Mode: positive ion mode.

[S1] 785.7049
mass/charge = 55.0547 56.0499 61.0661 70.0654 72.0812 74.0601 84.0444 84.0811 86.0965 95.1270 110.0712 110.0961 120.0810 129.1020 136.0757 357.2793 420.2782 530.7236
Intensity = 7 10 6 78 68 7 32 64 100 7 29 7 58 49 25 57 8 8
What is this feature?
Small ions: 136.0757 C8H10NO+, 129.1020 C6H13N2O+, 120.0810 C8H10N+, 110.0961 C7H12N+, 110.0712 C5H8N3+, 86.0965 C5H12N+, 84.0811 C5H10N+, 84.0444 C4H6NO+, 74.0601 C3H8NO+, 72.0812 C4H10N+, 70.0654 C4H8N+, 56.0499 C3H6N+, 55.0547 C4H7+. Often a marker: 136.0757 (tyrosine immonium), 120.0810 (phenylalanine immonium), 110.0712 (histidine immonium); isomers are possible. Formula: undetermined. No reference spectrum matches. Retention 5.6 min.

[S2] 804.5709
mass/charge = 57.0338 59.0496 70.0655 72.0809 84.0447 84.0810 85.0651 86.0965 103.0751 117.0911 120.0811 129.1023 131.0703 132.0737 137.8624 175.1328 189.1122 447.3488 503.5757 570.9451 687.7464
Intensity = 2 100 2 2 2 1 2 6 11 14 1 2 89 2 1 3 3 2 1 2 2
label = - [C3H7O+] - - - - - - [C5H11O2+] [C6H13O2+] - - [C6H11O3+] - - - - - - - -
What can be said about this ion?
Ion formula probably C39H82NO15+. Confidence 0.69. Retention 6.0 min.
Structure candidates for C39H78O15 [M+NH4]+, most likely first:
- CC(O)COC(C)COC(C)COC(C)COC(C)COC(C)COC(C)COC(C)COC(C)COC(C)COC(C)COC(C)COC(C)C(=O)O (in silico), p=0.11
- CC(O)COC(C)COC(C)COC(C)COC(C)COC(C)COC(C)COC(C)COC(C)COC(C)COC(C)COC(C)COCCC(=O)O, p=0.06
- none of these, p=0.83

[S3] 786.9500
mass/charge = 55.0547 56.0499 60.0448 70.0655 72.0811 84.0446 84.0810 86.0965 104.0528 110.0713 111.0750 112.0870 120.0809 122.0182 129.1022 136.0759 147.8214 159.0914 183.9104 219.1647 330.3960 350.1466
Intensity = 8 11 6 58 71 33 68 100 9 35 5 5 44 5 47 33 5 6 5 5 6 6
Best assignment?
Small ions: 159.0914 C10H11N2+, 136.0759 C8H10NO+, 129.1022 C6H13N2O+, 120.0809 C8H10N+, 112.0870 C5H10N3+, 110.0713 C5H8N3+, 86.0965 C5H12N+, 84.0810 C5H10N+, 84.0446 C4H6NO+, 72.0811 C4H10N+, 70.0655 C4H8N+, 60.0448 C2H6NO+, 56.0499 C3H6N+, 55.0547 C4H7+. Often a marker: 136.0759 (tyrosine immonium), 120.0809 (phenylalanine immonium), 110.0713 (histidine immonium); isomers are possible. Formula: undetermined. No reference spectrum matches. Retention 5.2 min.

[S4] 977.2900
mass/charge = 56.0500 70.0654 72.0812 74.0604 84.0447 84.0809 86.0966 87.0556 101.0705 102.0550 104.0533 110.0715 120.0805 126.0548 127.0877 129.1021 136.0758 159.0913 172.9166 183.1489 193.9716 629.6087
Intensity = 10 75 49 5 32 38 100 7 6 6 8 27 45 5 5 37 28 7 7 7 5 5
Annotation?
Small ions: 159.0913 C10H11N2+, 136.0758 C8H10NO+, 129.1021 C6H13N2O+, 126.0548 C6H8NO2+, 120.0805 C8H10N+, 110.0715 C5H8N3+, 102.0550 C4H8NO2+, 101.0705 C4H9N2O+, 87.0556 C3H7N2O+, 86.0966 C5H12N+, 84.0809 C5H10N+, 84.0447 C4H6NO+, 74.0604 C3H8NO+, 72.0812 C4H10N+, 70.0654 C4H8N+, 56.0500 C3H6N+. Often a marker: 136.0758 (tyrosine immonium), 120.0805 (phenylalanine immonium), 110.0715 (histidine immonium); isomers are possible. Formula: undetermined. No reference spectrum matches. Retention 5.2 min.

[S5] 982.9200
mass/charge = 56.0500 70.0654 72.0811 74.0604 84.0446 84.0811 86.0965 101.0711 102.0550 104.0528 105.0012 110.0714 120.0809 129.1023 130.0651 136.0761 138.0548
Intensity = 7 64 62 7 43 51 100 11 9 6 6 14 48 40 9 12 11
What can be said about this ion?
Small ions: 138.0548 C7H8NO2+, 136.0761 C8H10NO+, 130.0651 C9H8N+, 129.1023 C6H13N2O+, 120.0809 C8H10N+, 110.0714 C5H8N3+, 102.0550 C4H8NO2+, 101.0711 C4H9N2O+, 86.0965 C5H12N+, 84.0811 C5H10N+, 84.0446 C4H6NO+, 74.0604 C3H8NO+, 72.0811 C4H10N+, 70.0654 C4H8N+, 56.0500 C3H6N+. Often a marker: 120.0809 (phenylalanine immonium), 86.0965 (leucine or isoleucine immonium), 84.0811 (lysine or pipecolate immonium); isomers are possible. Formula: undetermined. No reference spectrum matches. Retention 5.2 min.

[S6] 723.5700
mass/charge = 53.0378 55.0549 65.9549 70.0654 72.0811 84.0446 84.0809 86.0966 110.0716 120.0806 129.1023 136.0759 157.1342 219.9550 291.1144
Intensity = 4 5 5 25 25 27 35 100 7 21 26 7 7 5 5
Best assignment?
Small ions: 157.1342 C8H17N2O+, 136.0759 C8H10NO+, 129.1023 C6H13N2O+, 120.0806 C8H10N+, 86.0966 C5H12N+, 84.0809 C5H10N+, 84.0446 C4H6NO+, 72.0811 C4H10N+, 70.0654 C4H8N+. Often a marker: 120.0806 (phenylalanine immonium), 86.0966 (leucine or isoleucine immonium), 84.0809 (lysine or pipecolate immonium); isomers are possible. Formula: undetermined. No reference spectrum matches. Retention 5.2 min.

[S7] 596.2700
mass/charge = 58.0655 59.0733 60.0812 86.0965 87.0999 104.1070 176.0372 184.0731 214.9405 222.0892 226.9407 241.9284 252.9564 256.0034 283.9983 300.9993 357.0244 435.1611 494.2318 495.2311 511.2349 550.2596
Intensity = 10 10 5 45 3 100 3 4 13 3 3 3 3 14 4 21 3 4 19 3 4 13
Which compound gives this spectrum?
Small ions: 104.1070 C5H14NO+, 86.0965 C5H12N+, 58.0655 C3H8N+. Often a marker: 104.1070 (choline); isomers are possible. Formula: undetermined. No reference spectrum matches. Retention 6.1 min.

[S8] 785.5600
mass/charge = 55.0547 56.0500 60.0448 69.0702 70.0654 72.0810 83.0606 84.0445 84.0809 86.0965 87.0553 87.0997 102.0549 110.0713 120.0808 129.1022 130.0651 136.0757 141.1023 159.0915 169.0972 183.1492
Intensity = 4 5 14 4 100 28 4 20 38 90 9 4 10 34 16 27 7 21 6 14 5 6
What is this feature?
Small ions: 169.0972 C8H13N2O2+, 159.0915 C10H11N2+, 141.1023 C7H13N2O+, 136.0757 C8H10NO+, 130.0651 C9H8N+, 129.1022 C6H13N2O+, 120.0808 C8H10N+, 110.0713 C5H8N3+, 102.0549 C4H8NO2+, 87.0553 C3H7N2O+, 86.0965 C5H12N+, 84.0809 C5H10N+, 84.0445 C4H6NO+, 72.0810 C4H10N+, 70.0654 C4H8N+, 60.0448 C2H6NO+. Often a marker: 136.0757 (tyrosine immonium), 120.0808 (phenylalanine immonium), 110.0713 (histidine immonium); isomers are possible. Formula: undetermined. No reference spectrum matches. Retention 4.6 min.

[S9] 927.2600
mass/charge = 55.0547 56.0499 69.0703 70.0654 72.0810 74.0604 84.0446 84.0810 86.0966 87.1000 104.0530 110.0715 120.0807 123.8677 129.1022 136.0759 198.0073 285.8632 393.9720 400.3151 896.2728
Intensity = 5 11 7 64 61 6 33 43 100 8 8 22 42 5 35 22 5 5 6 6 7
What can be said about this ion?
Small ions: 136.0759 C8H10NO+, 129.1022 C6H13N2O+, 120.0807 C8H10N+, 110.0715 C5H8N3+, 86.0966 C5H12N+, 84.0810 C5H10N+, 84.0446 C4H6NO+, 74.0604 C3H8NO+, 72.0810 C4H10N+, 70.0654 C4H8N+, 69.0703 C5H9+, 56.0499 C3H6N+, 55.0547 C4H7+. Often a marker: 136.0759 (tyrosine immonium), 120.0807 (phenylalanine immonium), 110.0715 (histidine immonium); isomers are possible. Formula: undetermined. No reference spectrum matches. Retention 5.3 min.

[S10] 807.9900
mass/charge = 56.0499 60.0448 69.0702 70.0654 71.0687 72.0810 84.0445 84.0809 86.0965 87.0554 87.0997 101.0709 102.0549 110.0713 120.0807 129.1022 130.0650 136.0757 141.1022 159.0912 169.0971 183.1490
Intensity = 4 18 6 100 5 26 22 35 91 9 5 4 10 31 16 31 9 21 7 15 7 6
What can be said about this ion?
Small ions: 169.0971 C8H13N2O2+, 159.0912 C10H11N2+, 141.1022 C7H13N2O+, 136.0757 C8H10NO+, 130.0650 C9H8N+, 129.1022 C6H13N2O+, 120.0807 C8H10N+, 110.0713 C5H8N3+, 102.0549 C4H8NO2+, 87.0554 C3H7N2O+, 86.0965 C5H12N+, 84.0809 C5H10N+, 84.0445 C4H6NO+, 72.0810 C4H10N+, 70.0654 C4H8N+, 69.0702 C5H9+, 60.0448 C2H6NO+. Often a marker: 136.0757 (tyrosine immonium), 120.0807 (phenylalanine immonium), 110.0713 (histidine immonium); isomers are possible. Formula: undetermined. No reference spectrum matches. Retention 4.5 min.

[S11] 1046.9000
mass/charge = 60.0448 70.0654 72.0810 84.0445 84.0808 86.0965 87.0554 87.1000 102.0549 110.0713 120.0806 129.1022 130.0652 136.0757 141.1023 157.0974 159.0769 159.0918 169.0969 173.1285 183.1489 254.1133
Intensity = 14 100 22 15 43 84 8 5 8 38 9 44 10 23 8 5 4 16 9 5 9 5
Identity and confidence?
Small ions: 159.0918 C10H11N2+, 141.1023 C7H13N2O+, 136.0757 C8H10NO+, 130.0652 C9H8N+, 129.1022 C6H13N2O+, 120.0806 C8H10N+, 110.0713 C5H8N3+, 102.0549 C4H8NO2+, 87.0554 C3H7N2O+, 86.0965 C5H12N+, 84.0808 C5H10N+, 84.0445 C4H6NO+, 72.0810 C4H10N+, 70.0654 C4H8N+, 60.0448 C2H6NO+. Often a marker: 159.0918 (tryptophan immonium), 136.0757 (tyrosine immonium), 110.0713 (histidine immonium); isomers are possible. Formula: undetermined. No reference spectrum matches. Retention 4.6 min.

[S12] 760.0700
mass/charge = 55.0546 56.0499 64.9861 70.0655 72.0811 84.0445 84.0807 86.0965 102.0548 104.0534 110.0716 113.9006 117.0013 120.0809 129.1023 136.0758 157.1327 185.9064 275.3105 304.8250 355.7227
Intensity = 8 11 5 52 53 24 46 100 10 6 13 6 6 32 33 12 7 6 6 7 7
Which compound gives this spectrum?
Small ions: 136.0758 C8H10NO+, 129.1023 C6H13N2O+, 120.0809 C8H10N+, 102.0548 C4H8NO2+, 86.0965 C5H12N+, 84.0807 C5H10N+, 84.0445 C4H6NO+, 72.0811 C4H10N+, 70.0655 C4H8N+, 56.0499 C3H6N+, 55.0546 C4H7+. Often a marker: 120.0809 (phenylalanine immonium), 86.0965 (leucine or isoleucine immonium), 84.0807 (lysine or pipecolate immonium); isomers are possible. Formula: undetermined. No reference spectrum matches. Retention 5.2 min.

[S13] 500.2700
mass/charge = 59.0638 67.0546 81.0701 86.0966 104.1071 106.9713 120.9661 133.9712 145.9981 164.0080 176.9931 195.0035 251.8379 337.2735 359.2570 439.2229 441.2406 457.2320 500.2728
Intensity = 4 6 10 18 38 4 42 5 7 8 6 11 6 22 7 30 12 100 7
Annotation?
Small ions: 104.1071 C5H14NO+, 86.0966 C5H12N+, 81.0701 C6H9+, 67.0546 C5H7+. Often a marker: 104.1071 (choline), 86.0966 (leucine or isoleucine immonium); isomers are possible. Formula: undetermined. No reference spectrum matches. Retention 5.9 min.

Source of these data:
Organism or sample type: Mus musculus
MS platform: Q Exactive
Method: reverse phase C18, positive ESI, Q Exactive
Extract: methanol-water (1:1)
Material: caecum
Title: ABX 3D Mouse Plates 1-16
Keywords: 3DMouse
